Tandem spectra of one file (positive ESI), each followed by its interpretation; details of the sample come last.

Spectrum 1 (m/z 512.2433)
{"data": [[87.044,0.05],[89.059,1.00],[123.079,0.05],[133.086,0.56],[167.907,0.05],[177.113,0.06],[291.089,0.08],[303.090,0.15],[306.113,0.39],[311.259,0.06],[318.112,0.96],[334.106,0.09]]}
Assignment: Small ions: 133.086 C6H13O3+, 89.059 C4H9O2+. No formula scored well. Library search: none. It comes off at 13.3 min.

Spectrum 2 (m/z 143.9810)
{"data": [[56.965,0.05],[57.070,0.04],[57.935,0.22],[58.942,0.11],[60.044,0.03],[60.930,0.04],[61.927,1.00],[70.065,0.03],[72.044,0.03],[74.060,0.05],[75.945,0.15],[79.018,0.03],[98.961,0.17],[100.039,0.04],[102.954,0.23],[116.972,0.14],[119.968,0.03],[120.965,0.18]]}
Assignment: Reads as inorganic or metal-containing ion. It comes off at 13.5 min.

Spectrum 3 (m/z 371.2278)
{"data": [[71.085,0.03],[89.059,0.18,"C4H9O2+"],[91.057,0.03],[101.059,0.09,"C5H9O2+"],[109.017,0.03],[111.044,0.08,"C6H7O2+"],[115.087,0.02],[121.065,0.03],[129.054,0.09,"C6H9O3+"],[131.954,0.03],[135.044,1.00,"C8H7O2+"],[146.073,0.03],[149.059,0.03],[151.075,0.08,"C9H11O2+"],[163.039,0.03],[175.039,0.03],[177.091,0.11,"C11H13O2+"],[268.264,0.03]]}
Assignment: Ion formula probably C16H35O9+. This spectrum alone may not be enough to confirm it. It comes off at 13.5 min.
Possible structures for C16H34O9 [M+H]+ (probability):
  0.48 Octaethylene glycol, OCCOCCOCCOCCOCCOCCOCCOCCO
  0.52 none of these

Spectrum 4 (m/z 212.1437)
{"data": [[55.054,0.05,"C4H7+"],[110.060,0.12],[119.957,0.10],[182.096,0.05,"C13H12N+"],[184.113,0.05],[196.112,0.11,"C14H14N+"],[197.120,0.07,"C14H15N+•"],[212.143,1.00,"precursor"]]}
Assignment: Ion formula probably C15H18N+. It comes off at 13.8 min.

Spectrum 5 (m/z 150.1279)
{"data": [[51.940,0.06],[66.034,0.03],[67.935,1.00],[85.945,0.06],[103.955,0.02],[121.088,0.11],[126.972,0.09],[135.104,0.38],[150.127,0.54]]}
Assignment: Composition C10H16N+; not identified further. It comes off at 14.0 min.

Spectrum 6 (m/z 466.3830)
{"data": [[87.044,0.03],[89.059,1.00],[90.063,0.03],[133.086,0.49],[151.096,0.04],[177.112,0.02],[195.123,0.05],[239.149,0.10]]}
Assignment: Small ions: 133.086 C6H13O3+, 89.059 C4H9O2+. No formula scored well. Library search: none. It comes off at 14.3 min.

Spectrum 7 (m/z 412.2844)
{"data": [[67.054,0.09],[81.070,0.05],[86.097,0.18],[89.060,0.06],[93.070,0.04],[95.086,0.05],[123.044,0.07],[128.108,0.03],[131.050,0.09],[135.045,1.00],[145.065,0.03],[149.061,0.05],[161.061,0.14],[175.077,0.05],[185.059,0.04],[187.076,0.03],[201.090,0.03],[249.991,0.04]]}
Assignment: Small ions: 123.044 C7H7O2+, 89.060 C4H9O2+, 86.097 C5H12N+, 67.054 C5H7+. No formula scored well. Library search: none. It comes off at 14.4 min.

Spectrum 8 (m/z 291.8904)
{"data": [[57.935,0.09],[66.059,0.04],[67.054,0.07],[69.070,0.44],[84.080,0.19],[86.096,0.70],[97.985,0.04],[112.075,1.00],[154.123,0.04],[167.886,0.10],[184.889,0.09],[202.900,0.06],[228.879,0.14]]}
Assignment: Small ions: 86.096 C5H12N+, 84.080 C5H10N+, 69.070 C5H9+, 67.054 C5H7+. No formula scored well. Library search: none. It comes off at 14.7 min.

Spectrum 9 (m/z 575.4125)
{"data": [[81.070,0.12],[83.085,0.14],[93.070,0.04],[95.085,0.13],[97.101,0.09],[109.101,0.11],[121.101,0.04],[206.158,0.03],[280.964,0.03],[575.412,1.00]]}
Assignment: Small ions: 121.101 C9H13+, 109.101 C8H13+, 97.101 C7H13+, 95.085 C7H11+, 93.070 C7H9+, 83.085 C6H11+, 81.070 C6H9+. Tentative formulas, best first: C35H59O4S+, score 0.26. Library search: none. It comes off at 14.7 min.

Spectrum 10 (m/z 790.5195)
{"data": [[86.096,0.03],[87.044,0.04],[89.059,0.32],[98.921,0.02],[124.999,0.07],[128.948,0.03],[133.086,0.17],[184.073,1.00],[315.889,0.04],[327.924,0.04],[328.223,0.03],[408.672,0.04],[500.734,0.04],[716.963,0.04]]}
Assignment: Small ions: 133.086 C6H13O3+, 89.059 C4H9O2+. No formula scored well. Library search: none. It comes off at 15.0 min.

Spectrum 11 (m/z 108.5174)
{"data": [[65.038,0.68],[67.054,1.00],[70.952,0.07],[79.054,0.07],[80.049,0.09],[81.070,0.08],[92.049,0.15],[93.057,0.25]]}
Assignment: No formula scored well. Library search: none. It comes off at 15.2 min.

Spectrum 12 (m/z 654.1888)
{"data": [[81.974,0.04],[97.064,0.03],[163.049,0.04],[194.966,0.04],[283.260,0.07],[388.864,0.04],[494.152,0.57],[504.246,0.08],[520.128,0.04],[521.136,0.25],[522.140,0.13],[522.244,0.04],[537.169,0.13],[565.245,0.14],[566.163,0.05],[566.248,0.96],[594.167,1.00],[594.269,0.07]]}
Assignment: Mass differences fit C2H4O2 to 594.167. Tentative formulas, best first: C30H37KN3O9S+, score 0.20. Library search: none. It comes off at 15.5 min.

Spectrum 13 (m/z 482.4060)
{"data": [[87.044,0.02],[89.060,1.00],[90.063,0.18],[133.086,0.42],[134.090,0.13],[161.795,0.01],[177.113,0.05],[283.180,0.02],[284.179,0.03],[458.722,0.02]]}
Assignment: Ion formula probably C25H56NO7+. This spectrum alone may not be enough to confirm it. It comes off at 15.6 min.
Possible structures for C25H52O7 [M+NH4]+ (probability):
  0.14 CCCCCCCCCCCCCOCCOCCOCCOCCOCCOCCO
  0.03 CCCCCCCCCCCC(C)OCCOCCOCCOCCOCCOCCO (in silico)
  0.83 none of these

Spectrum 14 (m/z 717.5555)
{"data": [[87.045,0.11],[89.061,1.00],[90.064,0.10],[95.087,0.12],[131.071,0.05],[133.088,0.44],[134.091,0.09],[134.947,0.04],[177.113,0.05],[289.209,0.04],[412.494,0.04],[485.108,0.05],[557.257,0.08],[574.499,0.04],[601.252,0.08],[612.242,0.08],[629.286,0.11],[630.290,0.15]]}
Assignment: Ion formula probably C36H78NO12+. The selected precursor is its M+1 isotope peak. It comes off at 15.6 min.

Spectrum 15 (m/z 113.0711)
{"data": [[61.928,0.05],[69.044,1.00,"C3H5N2+"],[70.065,0.01],[90.000,0.09],[96.081,0.01],[99.006,0.03],[101.946,0.02],[102.954,0.03],[106.949,0.01],[113.071,0.10,"precursor"]]}
Assignment: [M+H]+ of C5H8N2O; a weak lead is OCCn1ccnc1 or something close to it. Class: Azoles. It comes off at 15.8 min.
Possible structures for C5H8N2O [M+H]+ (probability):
  0.36 OCCn1ccnc1
  0.64 none of these

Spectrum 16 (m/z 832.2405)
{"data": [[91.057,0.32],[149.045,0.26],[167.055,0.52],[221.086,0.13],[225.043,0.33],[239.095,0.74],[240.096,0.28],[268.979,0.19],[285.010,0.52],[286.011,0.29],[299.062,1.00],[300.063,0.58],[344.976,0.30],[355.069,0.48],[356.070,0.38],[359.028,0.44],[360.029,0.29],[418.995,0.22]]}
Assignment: Reads as siloxane background ion. It comes off at 16.2 min.

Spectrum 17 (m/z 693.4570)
{"data": [[97.102,0.24,"C7H13+"],[211.095,1.00,"C11H15O4+"],[227.128,0.33],[437.218,0.80],[464.468,0.15],[487.352,0.16],[497.949,0.17],[505.353,1.00,"C30H49O6+"],[519.626,0.15],[589.562,0.18],[647.916,0.18]]}
Assignment: Ion formula probably C37H66NaO10+. It comes off at 16.3 min.

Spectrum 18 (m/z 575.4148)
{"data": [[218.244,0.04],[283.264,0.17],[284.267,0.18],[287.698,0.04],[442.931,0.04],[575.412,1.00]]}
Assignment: Ion formula probably C29H60NaO9+. This ion alone may not settle the call. It comes off at 16.5 min.

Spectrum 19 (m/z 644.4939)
{"data": [[87.043,0.11,"C4H7O2+"],[89.059,1.00,"C4H9O2+"],[111.869,0.04],[131.071,0.04],[133.086,0.47,"C6H13O3+"],[177.112,0.06,"C8H17O4+"]]}
Assignment: Likely formula C32H66O11 ([M+NH4]+, ion C32H70NO11+). Class: Organooxygen compounds. It comes off at 18.2 min.
Possible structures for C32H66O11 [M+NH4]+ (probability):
  0.21 CCCCCCCCCCCCOCCOCCOCCOCCOCCOCCOCCOCCOCCOCCO
  0.06 CC(C)CC(C)CC(CC(C)C)OCCOCCOCCOCCOCCOCCOCCOCCOCCOCCO
  0.04 CCCCCCCCCCC(C)OCCOCCOCCOCCOCCOCCOCCOCCOCCOCCO (in silico)
  0.69 none of these

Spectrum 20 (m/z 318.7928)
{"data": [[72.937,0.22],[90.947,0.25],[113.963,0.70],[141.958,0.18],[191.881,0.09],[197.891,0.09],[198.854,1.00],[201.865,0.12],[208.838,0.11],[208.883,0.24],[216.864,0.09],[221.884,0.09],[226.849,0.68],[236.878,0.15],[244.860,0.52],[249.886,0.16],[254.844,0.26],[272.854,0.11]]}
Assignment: Reads as inorganic or metal-containing ion. It comes off at 18.6 min.

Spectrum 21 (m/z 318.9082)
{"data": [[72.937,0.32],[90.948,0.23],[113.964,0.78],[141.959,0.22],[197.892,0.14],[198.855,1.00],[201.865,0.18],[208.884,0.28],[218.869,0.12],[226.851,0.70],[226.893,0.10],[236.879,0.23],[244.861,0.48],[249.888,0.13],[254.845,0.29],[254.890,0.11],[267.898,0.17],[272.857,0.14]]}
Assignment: Reads as inorganic or metal-containing ion. It comes off at 18.6 min.

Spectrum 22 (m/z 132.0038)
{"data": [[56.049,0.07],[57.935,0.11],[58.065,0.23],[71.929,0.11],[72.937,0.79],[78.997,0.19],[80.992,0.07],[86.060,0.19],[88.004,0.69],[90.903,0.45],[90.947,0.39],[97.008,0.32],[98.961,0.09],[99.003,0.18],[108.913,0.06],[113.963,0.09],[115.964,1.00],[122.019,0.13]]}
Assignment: No formula scored well. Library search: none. It comes off at 18.6 min.

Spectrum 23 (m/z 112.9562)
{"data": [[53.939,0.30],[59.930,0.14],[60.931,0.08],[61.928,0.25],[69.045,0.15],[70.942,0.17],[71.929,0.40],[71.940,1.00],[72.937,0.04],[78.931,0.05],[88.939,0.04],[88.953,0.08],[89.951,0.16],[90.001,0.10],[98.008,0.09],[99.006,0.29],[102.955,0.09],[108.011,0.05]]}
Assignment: Reads as inorganic or metal-containing ion. It comes off at 18.7 min.

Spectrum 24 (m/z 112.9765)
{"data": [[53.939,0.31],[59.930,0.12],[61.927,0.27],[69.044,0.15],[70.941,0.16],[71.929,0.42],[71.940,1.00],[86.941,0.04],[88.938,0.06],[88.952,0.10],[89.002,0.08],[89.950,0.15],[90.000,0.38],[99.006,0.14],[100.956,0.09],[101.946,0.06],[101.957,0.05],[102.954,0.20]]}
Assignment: Reads as inorganic or metal-containing ion. It comes off at 18.7 min.

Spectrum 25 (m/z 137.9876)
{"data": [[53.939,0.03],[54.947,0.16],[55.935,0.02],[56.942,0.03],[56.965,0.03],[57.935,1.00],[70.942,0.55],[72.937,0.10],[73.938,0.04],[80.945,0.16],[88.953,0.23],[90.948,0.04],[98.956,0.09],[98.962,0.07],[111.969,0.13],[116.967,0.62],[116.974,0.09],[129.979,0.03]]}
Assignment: Reads as inorganic or metal-containing ion. It comes off at 18.7 min.

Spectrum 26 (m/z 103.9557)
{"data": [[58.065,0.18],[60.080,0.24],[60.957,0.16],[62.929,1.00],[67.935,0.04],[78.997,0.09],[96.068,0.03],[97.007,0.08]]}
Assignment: No formula scored well. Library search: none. It comes off at 19.1 min.

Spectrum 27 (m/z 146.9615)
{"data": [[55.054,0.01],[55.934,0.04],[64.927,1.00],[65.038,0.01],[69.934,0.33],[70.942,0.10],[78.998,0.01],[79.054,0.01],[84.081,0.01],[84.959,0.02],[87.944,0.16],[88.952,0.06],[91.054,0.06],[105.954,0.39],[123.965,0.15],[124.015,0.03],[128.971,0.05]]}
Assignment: Reads as inorganic or metal-containing ion. It comes off at 19.2 min.

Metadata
Organism or sample type: Piper nigrum
Method: Orbitrap ID-X, LC-MS/MS
Data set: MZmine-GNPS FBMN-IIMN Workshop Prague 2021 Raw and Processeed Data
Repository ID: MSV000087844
